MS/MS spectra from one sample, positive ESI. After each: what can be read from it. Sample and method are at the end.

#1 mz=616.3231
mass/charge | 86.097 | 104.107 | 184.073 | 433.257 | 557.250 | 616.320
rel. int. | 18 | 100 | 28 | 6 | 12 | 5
Mass differences fit C3H9N to 557.250. Fragments with one fitting formula: 104.107 C5H14NO+, 86.097 C5H12N+. Often a marker: 104.107 (choline); isomers are possible. Tentative formulas, best first: C30H51NO10P+ 0.19. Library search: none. It comes off at 276 s.

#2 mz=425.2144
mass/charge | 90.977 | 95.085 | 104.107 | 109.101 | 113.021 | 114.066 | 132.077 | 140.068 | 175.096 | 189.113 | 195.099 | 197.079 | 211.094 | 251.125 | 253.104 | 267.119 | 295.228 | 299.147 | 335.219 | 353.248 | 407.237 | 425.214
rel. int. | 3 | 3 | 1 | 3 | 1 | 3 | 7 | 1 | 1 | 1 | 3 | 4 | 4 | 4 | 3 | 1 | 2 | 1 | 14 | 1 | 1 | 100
Best ion formula, uncertain: C20H34NaO8+. (p = 0.55). It comes off at 277 s.
Peaks: 95.085 C7H11+ | 109.101 C8H13+ | 113.021 C3H6NaO3+ | 175.096 C8H15O4+ | 189.113 C9H17O4+ | 195.099 C9H16NaO3+ | 197.079 C8H14NaO4+ | 211.094 C9H16NaO4+ | 251.125 C12H20NaO4+ loss of C8H14O4 | 253.104 C11H18NaO5+ loss of C9H16O3 | 295.228 C18H31O3+ loss of C2H3NaO5 | 299.147 C13H24NaO6+ loss of C7H10O2 | 335.219 C18H32NaO4+ loss of C2H2O4 | 425.214 precursor

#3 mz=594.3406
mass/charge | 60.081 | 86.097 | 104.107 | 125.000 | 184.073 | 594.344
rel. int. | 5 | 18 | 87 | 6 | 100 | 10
Fragments with one fitting formula: 104.107 C5H14NO+, 86.097 C5H12N+, 60.081 C3H10N+. Often a marker: 104.107 (choline); isomers are possible. No formula scored well. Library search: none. It comes off at 277 s.

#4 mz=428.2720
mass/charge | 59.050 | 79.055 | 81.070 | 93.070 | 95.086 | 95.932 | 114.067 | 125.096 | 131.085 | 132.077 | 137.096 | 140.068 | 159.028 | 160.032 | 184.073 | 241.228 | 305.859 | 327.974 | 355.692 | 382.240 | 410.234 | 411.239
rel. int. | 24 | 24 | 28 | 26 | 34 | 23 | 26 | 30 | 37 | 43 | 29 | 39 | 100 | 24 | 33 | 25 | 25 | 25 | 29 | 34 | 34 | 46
Fragments with one fitting formula: 137.096 C9H13O+, 131.085 C10H11+, 125.096 C8H13O+, 95.086 C7H11+, 93.070 C7H9+, 81.070 C6H9+, 79.055 C6H7+, 59.050 C3H7O+. No formula scored well. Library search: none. It comes off at 278 s.

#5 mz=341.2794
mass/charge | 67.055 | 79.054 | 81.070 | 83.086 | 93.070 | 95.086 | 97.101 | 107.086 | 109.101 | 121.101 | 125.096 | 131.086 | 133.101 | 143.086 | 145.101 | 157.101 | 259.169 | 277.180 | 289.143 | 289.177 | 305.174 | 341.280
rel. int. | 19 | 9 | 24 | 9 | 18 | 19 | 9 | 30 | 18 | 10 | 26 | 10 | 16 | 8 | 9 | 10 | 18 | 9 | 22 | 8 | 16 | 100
Best ion formula, uncertain: C19H37N2O3+. (p = 0.53). It comes off at 278 s.
Peaks: 67.055 C5H7+ | 79.054 C6H7+ | 81.070 C6H9+ | 83.086 C6H11+ | 93.070 C7H9+ | 95.086 C7H11+ | 97.101 C7H13+ | 107.086 C8H11+ | 109.101 C8H13+ | 121.101 C9H13+ | 125.096 C8H13O+ | 131.086 C10H11+ | 133.101 C10H13+ | 143.086 C11H11+ loss of C8H26N2O3 | 145.101 C11H13+ loss of C8H24N2O3 | 157.101 C12H13+ loss of C7H24N2O3 | 341.280 precursor

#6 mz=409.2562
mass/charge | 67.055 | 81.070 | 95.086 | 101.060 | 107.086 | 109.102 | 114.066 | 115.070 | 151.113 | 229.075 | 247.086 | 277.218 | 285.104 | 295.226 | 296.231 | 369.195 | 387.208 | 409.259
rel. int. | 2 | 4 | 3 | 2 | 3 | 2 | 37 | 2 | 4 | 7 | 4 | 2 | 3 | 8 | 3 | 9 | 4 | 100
Fragments with one fitting formula: 109.102 C8H13+, 107.086 C8H11+, 101.060 C5H9O2+, 95.086 C7H11+, 81.070 C6H9+, 67.055 C5H7+. No formula scored well. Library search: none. It comes off at 279 s.

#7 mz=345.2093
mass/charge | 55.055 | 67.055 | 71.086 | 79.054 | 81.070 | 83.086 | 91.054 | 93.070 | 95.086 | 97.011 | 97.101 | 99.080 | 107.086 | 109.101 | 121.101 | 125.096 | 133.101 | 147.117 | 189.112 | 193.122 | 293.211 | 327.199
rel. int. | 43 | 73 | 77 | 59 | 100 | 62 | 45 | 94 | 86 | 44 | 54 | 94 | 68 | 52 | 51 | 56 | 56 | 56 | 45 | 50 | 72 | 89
Mass differences fit H2O to 327.199. Tentative formulas, best first: C18H33O4S+ 0.73. The first would be C18H32O4S as [M+H]+. Under C18H33O4S+: main product ions: 327.199 C18H31O3S+, 293.211 C18H29O3+, 193.122 C12H17O2+, 189.112 C9H17O4+, 147.117 C11H15+, 133.101 C10H13+, 125.096 C8H13O+, 121.101 C9H13+, 109.101 C8H13+, 107.086 C8H11+, 99.080 C6H11O+, 97.101 C7H13+, 97.011 C5H5S+, 95.086 C7H11+, 93.070 C7H9+, 91.054 C7H7+, 83.086 C6H11+, 81.070 C6H9+, 79.054 C6H7+, 71.086 C5H11+, 67.055 C5H7+, 55.055 C4H7+. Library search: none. It comes off at 279 s.

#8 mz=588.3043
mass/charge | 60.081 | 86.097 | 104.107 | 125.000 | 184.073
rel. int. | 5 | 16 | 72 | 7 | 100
Fragments with one fitting formula: 104.107 C5H14NO+, 86.097 C5H12N+. Often a marker: 104.107 (choline); isomers are possible. No formula scored well. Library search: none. It comes off at 280 s.

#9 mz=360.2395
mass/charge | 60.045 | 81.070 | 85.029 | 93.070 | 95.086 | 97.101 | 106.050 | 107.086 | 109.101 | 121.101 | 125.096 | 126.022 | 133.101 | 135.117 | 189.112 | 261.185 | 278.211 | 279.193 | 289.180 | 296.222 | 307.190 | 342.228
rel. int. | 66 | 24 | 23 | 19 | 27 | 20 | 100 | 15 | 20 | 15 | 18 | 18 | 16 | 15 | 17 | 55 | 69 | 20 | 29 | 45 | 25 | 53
Best ion formula, uncertain: C18H34NO6+. This spectrum alone may not be enough to confirm it. (p = 0.50). It comes off at 280 s.
Peaks: 60.045 C2H6NO+ | 81.070 C6H9+ | 85.029 C4H5O2+ | 93.070 C7H9+ | 95.086 C7H11+ | 97.101 C7H13+ | 106.050 C3H8NO3+ | 107.086 C8H11+ | 109.101 C8H13+ | 121.101 C9H13+ | 125.096 C8H13O+ | 133.101 C10H13+ | 135.117 C10H15+ | 189.112 C9H17O4+ loss of C9H17NO2 | 261.185 C17H25O2+ loss of CH9NO4 | 278.211 C17H28NO2+ loss of CH6O4 | 289.180 C18H25O3+ loss of H9NO3 | 296.222 C17H30NO3+ loss of CH2O2 + H2O | 307.190 C18H27O4+ loss of 2 H2O + NH3 | 342.228 C18H32NO5+ loss of H2O

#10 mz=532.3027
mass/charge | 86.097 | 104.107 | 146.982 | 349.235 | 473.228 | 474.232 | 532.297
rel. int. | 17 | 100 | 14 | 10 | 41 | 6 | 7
C24H48NNaO8P+; most likely C24H48NO8P as [M+Na]+. No structure assigned. Likely class: Glycerophospholipids. (p = 0.94). It comes off at 281 s.
Peaks: 86.097 C5H12N+ | 104.107 C5H14NO+ | 146.982 C2H5NaO4P+ | 349.235 C19H34NaO4+ loss of C5H14NO4P | 473.228 C21H39NaO8P+ loss of C3H9N | 532.297 precursor

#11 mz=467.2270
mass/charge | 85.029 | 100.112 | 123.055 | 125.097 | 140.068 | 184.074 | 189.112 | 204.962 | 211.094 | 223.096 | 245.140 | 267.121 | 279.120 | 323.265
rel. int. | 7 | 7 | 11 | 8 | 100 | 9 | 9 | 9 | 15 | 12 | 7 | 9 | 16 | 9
Fragments with one fitting formula: 125.097 C8H13O+, 123.055 C6H7N2O+, 100.112 C6H14N+, 85.029 C4H5O2+. No formula scored well. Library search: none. It comes off at 281 s.

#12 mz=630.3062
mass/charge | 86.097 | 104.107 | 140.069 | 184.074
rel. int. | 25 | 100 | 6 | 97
Fragments with one fitting formula: 104.107 C5H14NO+, 86.097 C5H12N+. Often a marker: 104.107 (choline); isomers are possible. No formula scored well. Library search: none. It comes off at 281 s.

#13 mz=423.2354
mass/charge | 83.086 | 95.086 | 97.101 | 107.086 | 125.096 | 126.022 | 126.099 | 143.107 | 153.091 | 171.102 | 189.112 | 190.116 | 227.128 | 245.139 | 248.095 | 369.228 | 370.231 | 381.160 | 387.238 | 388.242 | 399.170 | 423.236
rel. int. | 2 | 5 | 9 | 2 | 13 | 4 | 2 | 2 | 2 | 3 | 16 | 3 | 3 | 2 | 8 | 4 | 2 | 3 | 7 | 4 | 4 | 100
Tentatively the lipid MG 18:3;O3 (C21H36O7, [M+Na]+). This ion alone may not settle the call. (p = 0.52). It comes off at 282 s.
Peaks: 83.086 C6H11+ | 95.086 C7H11+ | 97.101 C7H13+ | 107.086 C8H11+ | 125.096 C8H13O+ | 143.107 C8H15O2+ | 153.091 C9H13O2+ | 171.102 C9H15O3+ | 189.112 C9H17O4+ | 227.128 C12H19O4+ loss of C9H17NaO3 | 245.139 C12H21O5+ loss of C9H15NaO2 | 369.228 C20H33O6+ loss of CH3NaO | 387.238 C20H35O7+ loss of CHNa | 423.236 precursor

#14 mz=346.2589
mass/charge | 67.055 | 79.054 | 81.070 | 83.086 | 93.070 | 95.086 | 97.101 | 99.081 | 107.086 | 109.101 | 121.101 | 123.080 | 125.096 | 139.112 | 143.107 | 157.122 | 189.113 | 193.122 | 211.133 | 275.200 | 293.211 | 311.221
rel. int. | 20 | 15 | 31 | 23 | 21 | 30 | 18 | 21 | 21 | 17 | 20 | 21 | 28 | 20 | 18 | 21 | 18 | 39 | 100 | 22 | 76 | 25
C18H36NO5+; most likely C18H32O5 as [M+NH4]+. No structure assigned. (p = 0.97). It comes off at 282 s.
Peaks: 67.055 C5H7+ | 79.054 C6H7+ | 81.070 C6H9+ | 83.086 C6H11+ | 93.070 C7H9+ | 95.086 C7H11+ | 97.101 C7H13+ | 99.081 C6H11O+ | 107.086 C8H11+ | 109.101 C8H13+ | 121.101 C9H13+ | 123.080 C8H11O+ | 125.096 C8H13O+ | 139.112 C9H15O+ | 143.107 C8H15O2+ | 157.122 C9H17O2+ loss of C9H19NO3 | 189.113 C9H17O4+ loss of C9H19NO | 275.200 C18H27O2+ loss of H9NO3 | 293.211 C18H29O3+ loss of 2 H2O + NH3 | 311.221 C18H31O4+ loss of H2O + NH3

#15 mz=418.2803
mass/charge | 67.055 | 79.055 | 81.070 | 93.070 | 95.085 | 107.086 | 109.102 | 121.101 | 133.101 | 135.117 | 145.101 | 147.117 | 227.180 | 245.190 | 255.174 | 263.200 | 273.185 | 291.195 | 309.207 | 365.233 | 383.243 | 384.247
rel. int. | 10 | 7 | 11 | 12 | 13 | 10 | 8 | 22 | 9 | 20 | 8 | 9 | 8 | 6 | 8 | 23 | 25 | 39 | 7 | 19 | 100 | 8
Tentatively the lipid MG 18:3;O3 (C21H36O7, [M+NH4]+). (p = 0.56). It comes off at 283 s.
Peaks: 67.055 C5H7+ | 79.055 C6H7+ | 81.070 C6H9+ | 93.070 C7H9+ | 95.085 C7H11+ | 107.086 C8H11+ | 109.102 C8H13+ | 121.101 C9H13+ | 133.101 C10H13+ | 135.117 C10H15+ | 145.101 C11H13+ | 147.117 C11H15+ | 227.180 C17H23+ loss of C4H17NO7 | 255.174 C18H23O+ loss of C3H17NO6 | 273.185 C18H25O2+ loss of C3H15NO5 | 291.195 C18H27O3+ loss of C3H13NO4 | 309.207 C18H29O4+ loss of C3H11NO3 | 365.233 C21H33O5+ loss of 2 H2O + NH3 | 383.243 C21H35O6+ loss of H2O + NH3

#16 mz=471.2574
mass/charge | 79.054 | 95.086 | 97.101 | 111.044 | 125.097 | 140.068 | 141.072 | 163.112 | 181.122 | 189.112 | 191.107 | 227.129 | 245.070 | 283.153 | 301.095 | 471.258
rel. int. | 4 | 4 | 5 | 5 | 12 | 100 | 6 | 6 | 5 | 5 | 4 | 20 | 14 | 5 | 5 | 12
Fragments with one fitting formula: 163.112 C11H15O+, 125.097 C8H13O+, 111.044 C6H7O2+, 97.101 C7H13+. No formula scored well. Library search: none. It comes off at 283 s.

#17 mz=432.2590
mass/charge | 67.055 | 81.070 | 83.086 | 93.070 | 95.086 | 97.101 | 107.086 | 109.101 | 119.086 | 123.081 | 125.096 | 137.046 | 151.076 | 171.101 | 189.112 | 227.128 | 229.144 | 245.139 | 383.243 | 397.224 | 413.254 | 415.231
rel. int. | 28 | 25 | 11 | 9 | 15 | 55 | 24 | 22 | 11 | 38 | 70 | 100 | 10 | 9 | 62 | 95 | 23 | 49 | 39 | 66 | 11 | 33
Best ion formula, uncertain: C21H38NO8+. (p = 0.53). It comes off at 284 s.
Peaks: 67.055 C5H7+ | 81.070 C6H9+ | 83.086 C6H11+ | 93.070 C7H9+ | 95.086 C7H11+ | 97.101 C7H13+ | 107.086 C8H11+ | 109.101 C8H13+ | 119.086 C9H11+ | 123.081 C8H11O+ | 125.096 C8H13O+ | 151.076 C9H11O2+ | 171.101 C9H15O3+ | 189.112 C9H17O4+ | 227.128 C12H19O4+ | 229.144 C12H21O4+ | 245.139 C12H21O5+ loss of C9H17NO3 | 397.224 C21H33O7+ loss of H2O + NH3 | 415.231 C21H35O8+ loss of NH3

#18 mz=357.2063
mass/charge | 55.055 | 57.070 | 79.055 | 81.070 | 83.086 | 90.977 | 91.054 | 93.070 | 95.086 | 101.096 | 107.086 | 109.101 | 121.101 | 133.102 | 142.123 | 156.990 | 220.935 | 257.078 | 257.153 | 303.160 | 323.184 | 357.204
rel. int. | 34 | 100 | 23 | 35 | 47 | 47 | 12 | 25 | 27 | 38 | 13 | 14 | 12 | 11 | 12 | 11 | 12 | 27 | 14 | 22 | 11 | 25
Best ion formula, uncertain: C22H29O4+. (p = 0.68). It comes off at 284 s.
Peaks: 55.055 C4H7+ | 57.070 C4H9+ | 79.055 C6H7+ | 81.070 C6H9+ | 83.086 C6H11+ | 91.054 C7H7+ | 93.070 C7H9+ | 95.086 C7H11+ | 101.096 C6H13O+ | 107.086 C8H11+ | 109.101 C8H13+ | 121.101 C9H13+ | 133.102 C10H13+ | 257.153 C17H21O2+ loss of C5H8O2 | 303.160 C18H23O4+ loss of C4H6 | 357.204 precursor

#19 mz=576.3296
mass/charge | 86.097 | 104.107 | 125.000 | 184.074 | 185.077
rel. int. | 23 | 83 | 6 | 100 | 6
C28H51NO9P+; most likely C28H50NO9P as [M+H]+. No structure assigned. Likely class: Glycerophospholipids. (p = 0.98). It comes off at 284 s.
Peaks: 86.097 C5H12N+ | 104.107 C5H14NO+ | 125.000 C2H6O4P+ | 184.074 C5H15NO4P+

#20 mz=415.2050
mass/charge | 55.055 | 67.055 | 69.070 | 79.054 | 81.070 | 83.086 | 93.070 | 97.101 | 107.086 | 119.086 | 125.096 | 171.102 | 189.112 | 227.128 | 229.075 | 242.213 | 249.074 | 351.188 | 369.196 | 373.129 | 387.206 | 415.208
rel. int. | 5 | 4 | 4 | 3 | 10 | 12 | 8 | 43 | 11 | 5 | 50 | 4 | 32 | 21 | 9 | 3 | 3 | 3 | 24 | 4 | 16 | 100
Fragments with one fitting formula: 125.096 C8H13O+, 119.086 C9H11+, 107.086 C8H11+, 97.101 C7H13+, 93.070 C7H9+, 83.086 C6H11+, 81.070 C6H9+, 79.054 C6H7+, 69.070 C5H9+, 67.055 C5H7+, 55.055 C4H7+. No formula scored well. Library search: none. It comes off at 285 s.

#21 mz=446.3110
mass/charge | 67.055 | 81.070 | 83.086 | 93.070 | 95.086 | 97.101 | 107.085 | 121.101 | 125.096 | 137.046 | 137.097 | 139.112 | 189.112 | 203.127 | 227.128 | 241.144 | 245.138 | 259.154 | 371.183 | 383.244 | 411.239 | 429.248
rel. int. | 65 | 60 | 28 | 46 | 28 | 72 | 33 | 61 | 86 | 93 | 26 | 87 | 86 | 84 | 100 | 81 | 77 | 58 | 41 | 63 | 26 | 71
Best ion formula, uncertain: C23H44NO7+. This ion alone may not settle the call. (p = 0.69). It comes off at 286 s.
Peaks: 67.055 C5H7+ | 81.070 C6H9+ | 83.086 C6H11+ | 93.070 C7H9+ | 95.086 C7H11+ | 97.101 C7H13+ | 107.085 C8H11+ | 121.101 C9H13+ | 125.096 C8H13O+ | 137.097 C9H13O+ | 139.112 C9H15O+ | 189.112 C9H17O4+ | 203.127 C10H19O4+ | 227.128 C12H19O4+ | 241.144 C13H21O4+ | 245.138 C12H21O5+ | 259.154 C13H23O5+ loss of C10H21NO2 | 383.244 C21H35O6+ loss of C2H9NO

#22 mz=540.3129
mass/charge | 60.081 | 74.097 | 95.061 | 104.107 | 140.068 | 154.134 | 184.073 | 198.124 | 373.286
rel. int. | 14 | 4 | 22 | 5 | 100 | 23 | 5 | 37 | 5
Fragments with one fitting formula: 95.061 C5H7N2+, 60.081 C3H10N+. No formula scored well. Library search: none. It comes off at 286 s.
